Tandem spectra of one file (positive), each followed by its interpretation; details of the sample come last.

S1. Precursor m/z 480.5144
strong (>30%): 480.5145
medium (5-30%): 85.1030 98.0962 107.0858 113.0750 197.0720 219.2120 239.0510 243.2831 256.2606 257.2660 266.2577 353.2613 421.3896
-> Best ion formula, uncertain: C32H66NO+. Eluted at 8.7 min.

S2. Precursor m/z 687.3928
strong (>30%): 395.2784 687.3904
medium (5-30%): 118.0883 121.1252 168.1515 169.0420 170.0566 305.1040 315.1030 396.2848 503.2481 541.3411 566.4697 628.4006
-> Best ion formula, uncertain: C33H60NaO13+. Eluted at 7.3 min.

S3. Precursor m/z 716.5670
strong (>30%): 252.2677 [C17H34N+] 264.2698 [C18H34N+] 518.4906 [C34H64NO2+] 519.4963 536.5020 [C34H66NO3+] 577.5119
medium (5-30%): 184.0761 [C12H10NO+] 253.2734 265.2734 282.2897 506.4932 [C33H64NO2+] 575.5052 [C37H67O4+] 698.5541 [C40H76NO8+ (loss of H2O)] 699.5688
-> Ion C40H78NO9+, likely [M+H]+ of C40H77NO9; structure open. Class: Sphingolipids. Eluted at 10.9 min.

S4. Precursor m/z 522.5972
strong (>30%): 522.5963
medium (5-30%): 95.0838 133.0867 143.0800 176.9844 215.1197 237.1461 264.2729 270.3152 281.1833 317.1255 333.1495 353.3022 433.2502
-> Best ion formula, uncertain: C36H76N+. Eluted at 8.1 min.

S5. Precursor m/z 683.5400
strong (>30%): 351.2513 353.2658
medium (5-30%): 155.1438 [C10H19O+] 160.0471 171.0066 177.8769 204.9286 264.2764 270.1315 291.1024 352.2456 354.2709 355.2687 410.3117
-> Ion formula C38H76NaO8+; adduct and structure open. A better scan would help confirm this. Eluted at 8.5 min.

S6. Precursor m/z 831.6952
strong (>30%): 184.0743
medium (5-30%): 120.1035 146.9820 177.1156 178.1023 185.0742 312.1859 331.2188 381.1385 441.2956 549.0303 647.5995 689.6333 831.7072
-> Tentatively the lipid SM 42:0;O4 (C47H97N2O8P, [M+H-H2O]+). Eluted at 7.1 min.

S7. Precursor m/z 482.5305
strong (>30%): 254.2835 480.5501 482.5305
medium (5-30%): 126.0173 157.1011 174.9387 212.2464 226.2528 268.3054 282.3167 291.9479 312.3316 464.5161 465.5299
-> Ion formula C32H68NO+; adduct and structure open. A better scan would help confirm this. Eluted at 11.9 min.

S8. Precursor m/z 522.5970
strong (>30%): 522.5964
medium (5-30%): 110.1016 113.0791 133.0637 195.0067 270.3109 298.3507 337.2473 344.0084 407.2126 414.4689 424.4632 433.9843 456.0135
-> Best ion formula, uncertain: C36H76N+. Eluted at 4.9 min.

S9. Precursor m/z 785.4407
strong (>30%): 359.1563 360.1569 785.4336 [precursor]
medium (5-30%): 226.1190 [C10H16N3O3+] 227.1767 [C12H23N2O2+] 245.0722 283.1535 328.2211 409.2758 427.2934 535.7351 548.8439 600.0218 606.3095
-> Ion C35H61N8O12+, likely [M+H]+ of C35H60N8O12; structure open. A better scan would help confirm this. Eluted at 3.4 min.

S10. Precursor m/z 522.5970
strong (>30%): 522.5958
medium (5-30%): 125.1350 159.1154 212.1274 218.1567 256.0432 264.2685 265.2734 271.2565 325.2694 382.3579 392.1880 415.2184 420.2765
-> Best ion formula, uncertain: C36H76N+. Eluted at 8.1 min.

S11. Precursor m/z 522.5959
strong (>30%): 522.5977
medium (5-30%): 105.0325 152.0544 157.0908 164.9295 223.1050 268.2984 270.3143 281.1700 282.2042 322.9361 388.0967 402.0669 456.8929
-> Best ion formula, uncertain: C36H76N+. Eluted at 5.5 min.

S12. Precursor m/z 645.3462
strong (>30%): 315.1053 353.2306 645.3469 [precursor]
medium (5-30%): 284.2649 313.2765 315.1767 [C14H28NaO6+] 316.1097 317.1094 [C10H21O11+] 329.1542 354.2321 442.3018 475.2127 [C20H36NaO11+] 499.2863 [C24H44NaO9+] 500.2930
-> Best ion formula, uncertain: C30H54NaO13+. Eluted at 6.4 min.

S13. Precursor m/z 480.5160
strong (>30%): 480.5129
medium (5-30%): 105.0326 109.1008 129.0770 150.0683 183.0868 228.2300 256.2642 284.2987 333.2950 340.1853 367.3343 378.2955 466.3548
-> Best ion formula, uncertain: C32H66NO+. A better scan would help confirm this. Some main peaks are unassigned, so the spectrum may be mixed. Eluted at 8.5 min.

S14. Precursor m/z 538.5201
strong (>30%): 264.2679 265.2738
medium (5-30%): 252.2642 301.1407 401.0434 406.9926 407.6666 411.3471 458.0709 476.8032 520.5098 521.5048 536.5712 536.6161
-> Likely the lipid Cer 34:1;O2 (C34H67NO3, [M+H]+). Some main peaks are unassigned, so the spectrum may be mixed. Eluted at 7.6 min.

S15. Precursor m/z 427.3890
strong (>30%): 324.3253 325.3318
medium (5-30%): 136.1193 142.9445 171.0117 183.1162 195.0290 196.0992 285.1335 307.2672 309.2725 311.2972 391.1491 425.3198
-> Ion C25H51N2O3+, likely [M+H]+ of C25H50N2O3; structure open. Eluted at 6.8 min.

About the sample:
Sample origin: Pseudomonas aeruginosa
Mass spectrometer: maXis
This injection: treatment: no bicarbonate (control); strain: PACF08
Data set: Bicarbonate and Pseudomonas 3D
Tags: 3D Microbial culture
Accession: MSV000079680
